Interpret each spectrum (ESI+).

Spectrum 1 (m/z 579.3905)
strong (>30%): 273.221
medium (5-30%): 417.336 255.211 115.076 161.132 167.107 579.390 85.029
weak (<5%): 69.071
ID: [M+H]+ of C33H54O8; a weak lead is Timosaponin a1, CC1CCC2(OC1)OC1CC3C4CCC5CC(OC6OC(CO)C(O)C(O)C6O)CCC5(C)C4CCC3(C)C1C2C or something close to it. (p = 0.50). RT 297 s.
Candidates, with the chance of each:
  Timosaponin a1, CC1CCC2(OC1)OC1CC3C4CCC5CC(OC6OC(CO)C(O)C(O)C6O)CCC5(C)C4CCC3(C)C1C2C as [M+H]+, p=50%
  Asparagoside B, CC(CCC1(O)OC2CC3C4CCC5CC(O)CCC5(C)C4CCC3(C)C2C1C)COC1OC(CO)C(O)C(O)C1O as [M+H-H2O]+, p=5%
  CC1CCC2(OC1)OC1CC3C4CCC5CC(OC(O)C(O)=C(O)C(O)CCO)CCC5(C)C4CCC3(C)C1C2C as [M+H]+, p=3%
  other, p=42%
Annotated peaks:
  69.071 = C5H9+
  85.029 = C4H5O2+
  115.076 = C6H11O2+
  161.132 = C12H17+
  167.107 = C10H15O2+
  255.211 = C19H27+
  273.221 = C19H29O+
  417.336 = C27H45O3+
  579.390 = C33H55O8+ (precursor)

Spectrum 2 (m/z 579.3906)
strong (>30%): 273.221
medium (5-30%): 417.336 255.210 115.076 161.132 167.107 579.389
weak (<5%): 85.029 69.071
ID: [M+H]+ of C33H54O8; a weak lead is Timosaponin a1, CC1CCC2(OC1)OC1CC3C4CCC5CC(OC6OC(CO)C(O)C(O)C6O)CCC5(C)C4CCC3(C)C1C2C or something close to it. (p = 0.50). RT 298 s.
Candidates, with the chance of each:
  Timosaponin a1, CC1CCC2(OC1)OC1CC3C4CCC5CC(OC6OC(CO)C(O)C(O)C6O)CCC5(C)C4CCC3(C)C1C2C as [M+H]+, p=50%
  Asparagoside B, CC(CCC1(O)OC2CC3C4CCC5CC(O)CCC5(C)C4CCC3(C)C2C1C)COC1OC(CO)C(O)C(O)C1O as [M+H-H2O]+, p=5%
  CC1CCC2(OC1)OC1CC3C4CCC5CC(OC(O)C(O)=C(O)C(O)CCO)CCC5(C)C4CCC3(C)C1C2C as [M+H]+, p=3%
  other, p=42%
Annotated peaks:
  69.071 = C5H9+
  85.029 = C4H5O2+
  115.076 = C6H11O2+
  161.132 = C12H17+
  167.107 = C10H15O2+
  255.210 = C19H27+
  273.221 = C19H29O+
  417.336 = C27H45O3+
  579.389 = C33H55O8+ (precursor)

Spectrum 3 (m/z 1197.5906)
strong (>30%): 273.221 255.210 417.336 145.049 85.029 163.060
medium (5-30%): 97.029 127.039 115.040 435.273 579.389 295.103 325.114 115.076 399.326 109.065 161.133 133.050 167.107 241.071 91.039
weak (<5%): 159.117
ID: [M+H]+ of C56H92O27; a weak lead is CC1CCC2(OC1)OC1CC3C4CCC5CC(OC6OC(CO)C(OC7OC(CO)C(O)C(OC8OC(CO)C(O)C(OC9OCC(O)C(O)C9O)C8O)C7OC7OC(CO)C(O)C(O)C7O)C(O)C6O)CCC5(C)C4CCC3(C)C1C2C or something close to it. Class: Steroids and steroid derivatives. (p = 0.52). RT 298 s.
Annotated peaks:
  85.029 = C4H5O2+
  91.039 = C3H7O3+
  97.029 = C5H5O2+
  109.065 = C7H9O+
  115.040 = C5H7O3+
  115.076 = C6H11O2+
  127.039 = C6H7O3+
  133.050 = C5H9O4+
  145.049 = C6H9O4+
  159.117 = C12H15+
  161.133 = C12H17+
  163.060 = C6H11O5+
  167.107 = C10H15O2+
  241.071 = C11H13O6+
  255.210 = C19H27+
  273.221 = C19H29O+
  295.103 = C11H19O9+
  325.114 = C12H21O10+
  399.326 = C27H43O2+
  417.336 = C27H45O3+
  435.273 = C25H39O6+

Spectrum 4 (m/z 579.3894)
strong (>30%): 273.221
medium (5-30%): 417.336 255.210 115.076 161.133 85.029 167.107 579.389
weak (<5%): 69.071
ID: [M+H]+ of C33H54O8; a weak lead is Timosaponin a1, CC1CCC2(OC1)OC1CC3C4CCC5CC(OC6OC(CO)C(O)C(O)C6O)CCC5(C)C4CCC3(C)C1C2C or something close to it. (p = 0.50). RT 299 s.
Candidates, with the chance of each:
  Timosaponin a1, CC1CCC2(OC1)OC1CC3C4CCC5CC(OC6OC(CO)C(O)C(O)C6O)CCC5(C)C4CCC3(C)C1C2C as [M+H]+, p=50%
  Asparagoside B, CC(CCC1(O)OC2CC3C4CCC5CC(O)CCC5(C)C4CCC3(C)C2C1C)COC1OC(CO)C(O)C(O)C1O as [M+H-H2O]+, p=5%
  CC1CCC2(OC1)OC1CC3C4CCC5CC(OC(O)C(O)=C(O)C(O)CCO)CCC5(C)C4CCC3(C)C1C2C as [M+H]+, p=3%
  other, p=42%
Annotated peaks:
  69.071 = C5H9+
  85.029 = C4H5O2+
  115.076 = C6H11O2+
  161.133 = C12H17+
  167.107 = C10H15O2+
  255.210 = C19H27+
  273.221 = C19H29O+
  417.336 = C27H45O3+
  579.389 = C33H55O8+ (precursor)

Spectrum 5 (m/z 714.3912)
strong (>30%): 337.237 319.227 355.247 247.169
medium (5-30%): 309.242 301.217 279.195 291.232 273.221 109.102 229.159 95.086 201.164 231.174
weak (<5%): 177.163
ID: Ion C32H60NO16+, likely [M+NH4]+ of C32H56O16; structure open. (p = 0.83). RT 299 s.
Annotated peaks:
  95.086 = C7H11+
  109.102 = C8H13+
  177.163 = C13H21+
  201.164 = C15H21+
  229.159 = C16H21O+
  231.174 = C16H23O+
  247.169 = C16H23O2+
  273.221 = C19H29O+
  279.195 = C17H27O3+
  291.232 = C19H31O2+
  301.217 = C20H29O2+
  309.242 = C19H33O3+
  319.227 = C20H31O3+
  337.237 = C20H33O4+
  355.247 = C20H35O5+

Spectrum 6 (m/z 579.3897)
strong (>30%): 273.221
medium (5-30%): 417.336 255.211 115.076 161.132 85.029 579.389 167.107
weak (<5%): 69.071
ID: [M+H]+ of C33H54O8; a weak lead is Timosaponin a1, CC1CCC2(OC1)OC1CC3C4CCC5CC(OC6OC(CO)C(O)C(O)C6O)CCC5(C)C4CCC3(C)C1C2C or something close to it. (p = 0.50). RT 300 s.
Candidates, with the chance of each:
  Timosaponin a1, CC1CCC2(OC1)OC1CC3C4CCC5CC(OC6OC(CO)C(O)C(O)C6O)CCC5(C)C4CCC3(C)C1C2C as [M+H]+, p=50%
  Asparagoside B, CC(CCC1(O)OC2CC3C4CCC5CC(O)CCC5(C)C4CCC3(C)C2C1C)COC1OC(CO)C(O)C(O)C1O as [M+H-H2O]+, p=5%
  CC1CCC2(OC1)OC1CC3C4CCC5CC(OC(O)C(O)=C(O)C(O)CCO)CCC5(C)C4CCC3(C)C1C2C as [M+H]+, p=3%
  other, p=42%
Annotated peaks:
  69.071 = C5H9+
  85.029 = C4H5O2+
  115.076 = C6H11O2+
  161.132 = C12H17+
  167.107 = C10H15O2+
  255.211 = C19H27+
  273.221 = C19H29O+
  417.336 = C27H45O3+
  579.389 = C33H55O8+ (precursor)

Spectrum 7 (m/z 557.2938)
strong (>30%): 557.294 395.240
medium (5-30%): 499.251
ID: Tentative composition C26H46NaO11+. (p = 0.63). RT 301 s.
Annotated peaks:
  395.240 = C20H36NaO6+
  499.251 = C23H40NaO10+ loss of C3H6O
  557.294 = C26H46NaO11+ (precursor)

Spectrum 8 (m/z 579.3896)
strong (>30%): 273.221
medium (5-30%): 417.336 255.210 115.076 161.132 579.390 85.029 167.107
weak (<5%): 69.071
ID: [M+H]+ of C33H54O8; a weak lead is Timosaponin a1, CC1CCC2(OC1)OC1CC3C4CCC5CC(OC6OC(CO)C(O)C(O)C6O)CCC5(C)C4CCC3(C)C1C2C or something close to it. (p = 0.50). RT 302 s.
Candidates, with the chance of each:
  Timosaponin a1, CC1CCC2(OC1)OC1CC3C4CCC5CC(OC6OC(CO)C(O)C(O)C6O)CCC5(C)C4CCC3(C)C1C2C as [M+H]+, p=50%
  Asparagoside B, CC(CCC1(O)OC2CC3C4CCC5CC(O)CCC5(C)C4CCC3(C)C2C1C)COC1OC(CO)C(O)C(O)C1O as [M+H-H2O]+, p=5%
  CC1CCC2(OC1)OC1CC3C4CCC5CC(OC(O)C(O)=C(O)C(O)CCO)CCC5(C)C4CCC3(C)C1C2C as [M+H]+, p=3%
  other, p=42%
Annotated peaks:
  69.071 = C5H9+
  85.029 = C4H5O2+
  115.076 = C6H11O2+
  161.132 = C12H17+
  167.107 = C10H15O2+
  255.210 = C19H27+
  273.221 = C19H29O+
  417.336 = C27H45O3+
  579.390 = C33H55O8+ (precursor)

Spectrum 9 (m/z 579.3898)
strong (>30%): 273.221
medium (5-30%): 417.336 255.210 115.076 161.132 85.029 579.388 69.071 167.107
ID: [M+H]+ of C33H54O8; a weak lead is Timosaponin a1, CC1CCC2(OC1)OC1CC3C4CCC5CC(OC6OC(CO)C(O)C(O)C6O)CCC5(C)C4CCC3(C)C1C2C or something close to it. (p = 0.50). RT 303 s.
Candidates, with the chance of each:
  Timosaponin a1, CC1CCC2(OC1)OC1CC3C4CCC5CC(OC6OC(CO)C(O)C(O)C6O)CCC5(C)C4CCC3(C)C1C2C as [M+H]+, p=50%
  Asparagoside B, CC(CCC1(O)OC2CC3C4CCC5CC(O)CCC5(C)C4CCC3(C)C2C1C)COC1OC(CO)C(O)C(O)C1O as [M+H-H2O]+, p=5%
  CC1CCC2(OC1)OC1CC3C4CCC5CC(OC(O)C(O)=C(O)C(O)CCO)CCC5(C)C4CCC3(C)C1C2C as [M+H]+, p=3%
  other, p=42%
Annotated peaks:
  69.071 = C5H9+
  85.029 = C4H5O2+
  115.076 = C6H11O2+
  161.132 = C12H17+
  167.107 = C10H15O2+
  255.210 = C19H27+
  273.221 = C19H29O+
  417.336 = C27H45O3+
  579.388 = C33H55O8+ (precursor)

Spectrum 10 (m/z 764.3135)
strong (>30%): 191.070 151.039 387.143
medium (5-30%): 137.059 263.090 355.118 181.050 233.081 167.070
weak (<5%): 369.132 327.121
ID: [M+NH4]+ of C37H46O16; a weak lead is COc1cc(C2OC(c3cc(OC)c(OC(CO)C(O)c4ccc(OC5OC(CO)C(O)C(O)C5O)c(OC)c4)c(OC)c3)C3COCC23)ccc1O or something close to it. Class: Lignan glycosides. (p = 0.52). RT 303 s.
Annotated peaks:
  137.059 = C8H9O2+
  151.039 = C8H7O3+
  167.070 = C9H11O3+
  181.050 = C9H9O4+
  191.070 = C11H11O3+
  233.081 = C13H13O4+
  355.118 = C20H19O6+
  369.132 = C21H21O6+
  387.143 = C21H23O7+

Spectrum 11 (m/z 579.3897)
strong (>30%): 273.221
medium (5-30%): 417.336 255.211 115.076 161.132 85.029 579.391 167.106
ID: [M+H]+ of C33H54O8; a weak lead is Timosaponin a1, CC1CCC2(OC1)OC1CC3C4CCC5CC(OC6OC(CO)C(O)C(O)C6O)CCC5(C)C4CCC3(C)C1C2C or something close to it. (p = 0.50). RT 304 s.
Candidates, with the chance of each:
  Timosaponin a1, CC1CCC2(OC1)OC1CC3C4CCC5CC(OC6OC(CO)C(O)C(O)C6O)CCC5(C)C4CCC3(C)C1C2C as [M+H]+, p=50%
  Asparagoside B, CC(CCC1(O)OC2CC3C4CCC5CC(O)CCC5(C)C4CCC3(C)C2C1C)COC1OC(CO)C(O)C(O)C1O as [M+H-H2O]+, p=5%
  CC1CCC2(OC1)OC1CC3C4CCC5CC(OC(O)C(O)=C(O)C(O)CCO)CCC5(C)C4CCC3(C)C1C2C as [M+H]+, p=3%
  other, p=42%
Annotated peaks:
  85.029 = C4H5O2+
  115.076 = C6H11O2+
  161.132 = C12H17+
  167.106 = C10H15O2+
  255.211 = C19H27+
  273.221 = C19H29O+
  417.336 = C27H45O3+
  579.391 = C33H55O8+ (precursor)

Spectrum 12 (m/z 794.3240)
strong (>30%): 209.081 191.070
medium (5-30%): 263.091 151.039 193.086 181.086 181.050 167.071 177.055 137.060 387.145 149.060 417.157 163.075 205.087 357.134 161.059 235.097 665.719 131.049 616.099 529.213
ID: [M+NH4]+ of C38H48O17; a weak lead is COc1cc(C(O)C(CO)Oc2c(OC)cc(C3OC(c4cc(OC)c(O)c(OC)c4)C4COCC34)cc2OC)ccc1OC1OC(CO)C(O)C(O)C1O or something close to it. Class: Lignan glycosides. (p = 0.52). RT 305 s.
Annotated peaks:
  131.049 = C9H7O+
  137.060 = C8H9O2+
  149.060 = C9H9O2+
  151.039 = C8H7O3+
  161.059 = C10H9O2+
  163.075 = C10H11O2+
  167.071 = C9H11O3+
  177.055 = C10H9O3+
  181.050 = C9H9O4+
  181.086 = C10H13O3+
  191.070 = C11H11O3+
  193.086 = C11H13O3+
  205.087 = C12H13O3+
  209.081 = C11H13O4+
  235.097 = C13H15O4+
  263.091 = C14H15O5+
  357.134 = C20H21O6+
  387.145 = C21H23O7+
  417.157 = C25H23NO5+•
  529.213 = C21H37O15+

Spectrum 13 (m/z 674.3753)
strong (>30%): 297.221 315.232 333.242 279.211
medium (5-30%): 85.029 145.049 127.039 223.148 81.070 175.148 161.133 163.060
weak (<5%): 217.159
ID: [M+NH4]+ of C33H52O13; a weak lead is Carumbelloside I, CC(=O)C1CCC2(O)C3CC=C4CC(OC5OC(COC6OC(CO)C(O)C(O)C6O)C(O)C(O)C5O)CCC4(C)C3CCC12C or something close to it. (p = 0.52). RT 305 s.
Candidates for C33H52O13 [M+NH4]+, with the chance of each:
  Carumbelloside I, CC(=O)C1CCC2(O)C3CC=C4CC(OC5OC(COC6OC(CO)C(O)C(O)C6O)C(O)C(O)C5O)CCC4(C)C3CCC12C, p=18%
  CC(=O)C1CCC2(O)C3CC=C4CC(OC5OC(CO)C(OC6OC(CO)C(O)C(O)C6O)C(O)C5O)CCC4(C)C3CCC12C, p=16%
  other, p=66%
Annotated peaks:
  81.070 = C6H9+
  85.029 = C4H5O2+
  127.039 = C6H7O3+
  145.049 = C6H9O4+
  161.133 = C12H17+
  163.060 = C6H11O5+
  175.148 = C13H19+
  217.159 = C15H21O+
  223.148 = C17H19+
  279.211 = C21H27+
  297.221 = C21H29O+
  315.232 = C21H31O2+
  333.242 = C21H33O3+

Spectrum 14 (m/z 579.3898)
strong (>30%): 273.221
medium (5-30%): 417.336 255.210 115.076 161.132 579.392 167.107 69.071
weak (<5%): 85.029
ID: [M+H]+ of C33H54O8; a weak lead is Timosaponin a1, CC1CCC2(OC1)OC1CC3C4CCC5CC(OC6OC(CO)C(O)C(O)C6O)CCC5(C)C4CCC3(C)C1C2C or something close to it. (p = 0.50). RT 305 s.
Candidates, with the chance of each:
  Timosaponin a1, CC1CCC2(OC1)OC1CC3C4CCC5CC(OC6OC(CO)C(O)C(O)C6O)CCC5(C)C4CCC3(C)C1C2C as [M+H]+, p=50%
  Asparagoside B, CC(CCC1(O)OC2CC3C4CCC5CC(O)CCC5(C)C4CCC3(C)C2C1C)COC1OC(CO)C(O)C(O)C1O as [M+H-H2O]+, p=5%
  CC1CCC2(OC1)OC1CC3C4CCC5CC(OC(O)C(O)=C(O)C(O)CCO)CCC5(C)C4CCC3(C)C1C2C as [M+H]+, p=3%
  other, p=42%
Annotated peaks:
  69.071 = C5H9+
  85.029 = C4H5O2+
  115.076 = C6H11O2+
  161.132 = C12H17+
  167.107 = C10H15O2+
  255.210 = C19H27+
  273.221 = C19H29O+
  417.336 = C27H45O3+
  579.392 = C33H55O8+ (precursor)

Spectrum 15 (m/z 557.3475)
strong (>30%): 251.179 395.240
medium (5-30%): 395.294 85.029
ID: Tentative composition C33H49O7+. Class: Steroids and steroid derivatives. (p = 0.71). RT 306 s.
Annotated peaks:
  85.029 = C4H5O2+
  251.179 = C19H23+
  395.294 = C27H39O2+

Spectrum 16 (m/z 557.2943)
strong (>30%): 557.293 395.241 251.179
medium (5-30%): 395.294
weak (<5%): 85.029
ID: Tentative composition C26H46NaO11+. This ion alone may not settle the call. (p = 0.63). RT 306 s.
Annotated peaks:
  85.029 = C4H5O2+
  251.179 = C19H23+
  395.241 = C20H36NaO6+
  557.293 = C26H46NaO11+ (precursor)

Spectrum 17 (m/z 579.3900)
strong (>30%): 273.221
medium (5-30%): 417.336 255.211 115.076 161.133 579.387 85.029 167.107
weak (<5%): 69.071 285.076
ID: [M+H]+ of C33H54O8; probably Timosaponin a1, CC1CCC2(OC1)OC1CC3C4CCC5CC(OC6OC(CO)C(O)C(O)C6O)CCC5(C)C4CCC3(C)C1C2C or a near isomer. (p = 0.90). RT 307 s.
Candidates, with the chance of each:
  Timosaponin a1, CC1CCC2(OC1)OC1CC3C4CCC5CC(OC6OC(CO)C(O)C(O)C6O)CCC5(C)C4CCC3(C)C1C2C as [M+H]+, p=50%
  Asparagoside B, CC(CCC1(O)OC2CC3C4CCC5CC(O)CCC5(C)C4CCC3(C)C2C1C)COC1OC(CO)C(O)C(O)C1O as [M+H-H2O]+, p=5%
  CC1CCC2(OC1)OC1CC3C4CCC5CC(OC(O)C(O)=C(O)C(O)CCO)CCC5(C)C4CCC3(C)C1C2C as [M+H]+, p=3%
  other, p=42%
Annotated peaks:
  69.071 = C5H9+
  85.029 = C4H5O2+
  115.076 = C6H11O2+
  161.133 = C12H17+
  167.107 = C10H15O2+
  255.211 = C19H27+
  273.221 = C19H29O+
  285.076 = C16H13O5+
  417.336 = C27H45O3+
  579.387 = C33H55O8+ (precursor)

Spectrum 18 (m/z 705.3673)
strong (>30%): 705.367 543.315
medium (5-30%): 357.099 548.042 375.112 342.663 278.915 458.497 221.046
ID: Ion C32H58NaO15+, likely [M+Na]+ of C32H58O15; structure open. Class: Prenol lipids. This ion alone may not settle the call. (p = 0.88). RT 307 s.
Annotated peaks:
  357.099 = C10H22NaO12+
  705.367 = C32H58NaO15+ (precursor)

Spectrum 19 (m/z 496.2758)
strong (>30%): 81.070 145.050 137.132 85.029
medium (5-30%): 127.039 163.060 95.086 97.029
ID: [M+NH4]+ of C22H38O11; a weak lead is Jasminoside N, CC(C)=CCCC(C)=CCOC1OC(COC2OC(CO)C(O)C(O)C2O)C(O)C(O)C1O or something close to it. Class: Prenol lipids. (p = 0.51). RT 307 s.
Candidates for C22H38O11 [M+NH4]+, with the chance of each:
  Jasminoside N, CC(C)=CCCC(C)=CCOC1OC(COC2OC(CO)C(O)C(O)C2O)C(O)C(O)C1O, p=12%
  C=CC(C)(CCC=C(C)C)OC1OC(CO)C(OC2OC(CO)C(O)C(O)C2O)C(O)C1O, p=9%
  CC(C)=CCCC(C)=CCOC1OC(CO)C(OC2OC(CO)C(O)C(O)C2O)C(O)C1O, p=6%
  C=CC(C)(CCC=C(C)C)OC1OC(COC2OC(CO)C(O)C(O)C2O)C(O)C(O)C1O (in silico), p=3%
  other, p=70%
Annotated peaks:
  81.070 = C6H9+
  85.029 = C4H5O2+
  95.086 = C7H11+
  97.029 = C5H5O2+
  127.039 = C6H7O3+
  137.132 = C10H17+
  145.050 = C6H9O4+
  163.060 = C6H11O5+

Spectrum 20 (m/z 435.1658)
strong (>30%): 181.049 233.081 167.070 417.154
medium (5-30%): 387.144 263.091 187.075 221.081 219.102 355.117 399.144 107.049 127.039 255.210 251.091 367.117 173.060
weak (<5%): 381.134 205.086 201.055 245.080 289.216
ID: [M+H]+ of C22H26O9; a weak lead is Ciwujiatone, COc1cc(C(=O)C2COC(c3cc(OC)c(O)c(OC)c3)C2CO)cc(OC)c1O or something close to it. Class: Furanoid lignans. (p = 0.52). RT 308 s.
Candidates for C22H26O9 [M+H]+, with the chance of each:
  Ciwujiatone, COc1cc(C(=O)C2COC(c3cc(OC)c(O)c(OC)c3)C2CO)cc(OC)c1O, p=27%
  COc1cc(C2OCC3C2COC3(O)c2cc(OC)c(O)c(OC)c2)cc(OC)c1O (in silico), p=3%
  other, p=70%
Annotated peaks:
  107.049 = C7H7O+
  127.039 = C6H7O3+
  167.070 = C9H11O3+
  173.060 = C11H9O2+
  181.049 = C9H9O4+
  187.075 = C12H11O2+
  201.055 = C12H9O3+
  205.086 = C12H13O3+
  219.102 = C13H15O3+
  221.081 = C12H13O4+
  233.081 = C13H13O4+
  245.080 = C14H13O4+
  251.091 = C13H15O5+
  263.091 = C14H15O5+
  355.117 = C20H19O6+ loss of C2H8O3
  367.117 = C21H19O6+ loss of CH8O3
  381.134 = C22H21O6+ loss of 3 H2O
  387.144 = C21H23O7+ loss of CH4O2
  399.144 = C22H23O7+ loss of 2 H2O
  417.154 = C22H25O8+ loss of H2O

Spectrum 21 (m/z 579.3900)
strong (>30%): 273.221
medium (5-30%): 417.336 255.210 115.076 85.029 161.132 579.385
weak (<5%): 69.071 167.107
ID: [M+H]+ of C33H54O8; probably Timosaponin a1, CC1CCC2(OC1)OC1CC3C4CCC5CC(OC6OC(CO)C(O)C(O)C6O)CCC5(C)C4CCC3(C)C1C2C or a near isomer. (p = 0.90). RT 308 s.
Candidates, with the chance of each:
  Timosaponin a1, CC1CCC2(OC1)OC1CC3C4CCC5CC(OC6OC(CO)C(O)C(O)C6O)CCC5(C)C4CCC3(C)C1C2C as [M+H]+, p=50%
  Asparagoside B, CC(CCC1(O)OC2CC3C4CCC5CC(O)CCC5(C)C4CCC3(C)C2C1C)COC1OC(CO)C(O)C(O)C1O as [M+H-H2O]+, p=5%
  CC1CCC2(OC1)OC1CC3C4CCC5CC(OC(O)C(O)=C(O)C(O)CCO)CCC5(C)C4CCC3(C)C1C2C as [M+H]+, p=3%
  other, p=42%
Annotated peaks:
  69.071 = C5H9+
  85.029 = C4H5O2+
  115.076 = C6H11O2+
  161.132 = C12H17+
  167.107 = C10H15O2+
  255.210 = C19H27+
  273.221 = C19H29O+
  417.336 = C27H45O3+
  579.385 = C33H55O8+ (precursor)

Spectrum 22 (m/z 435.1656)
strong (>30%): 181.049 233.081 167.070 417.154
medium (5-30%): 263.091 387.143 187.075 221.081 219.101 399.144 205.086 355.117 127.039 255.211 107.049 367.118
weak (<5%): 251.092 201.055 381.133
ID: [M+H]+ of C22H26O9; a weak lead is Ciwujiatone, COc1cc(C(=O)C2COC(c3cc(OC)c(O)c(OC)c3)C2CO)cc(OC)c1O or something close to it. Class: Furanoid lignans. (p = 0.52). RT 308 s.
Candidates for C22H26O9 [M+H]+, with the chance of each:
  Ciwujiatone, COc1cc(C(=O)C2COC(c3cc(OC)c(O)c(OC)c3)C2CO)cc(OC)c1O, p=27%
  COc1cc(C2OCC3C2COC3(O)c2cc(OC)c(O)c(OC)c2)cc(OC)c1O (in silico), p=3%
  other, p=70%
Annotated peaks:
  107.049 = C7H7O+
  127.039 = C6H7O3+
  167.070 = C9H11O3+
  181.049 = C9H9O4+
  187.075 = C12H11O2+
  201.055 = C12H9O3+
  205.086 = C12H13O3+
  219.101 = C13H15O3+
  221.081 = C12H13O4+
  233.081 = C13H13O4+
  251.092 = C13H15O5+
  263.091 = C14H15O5+
  355.117 = C20H19O6+ loss of C2H8O3
  367.118 = C21H19O6+ loss of CH8O3
  381.133 = C22H21O6+ loss of 3 H2O
  399.144 = C22H23O7+ loss of 2 H2O
  417.154 = C22H25O8+ loss of H2O

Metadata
Organism: Agave tequilana
MS platform: Orbitrap Fusion
Study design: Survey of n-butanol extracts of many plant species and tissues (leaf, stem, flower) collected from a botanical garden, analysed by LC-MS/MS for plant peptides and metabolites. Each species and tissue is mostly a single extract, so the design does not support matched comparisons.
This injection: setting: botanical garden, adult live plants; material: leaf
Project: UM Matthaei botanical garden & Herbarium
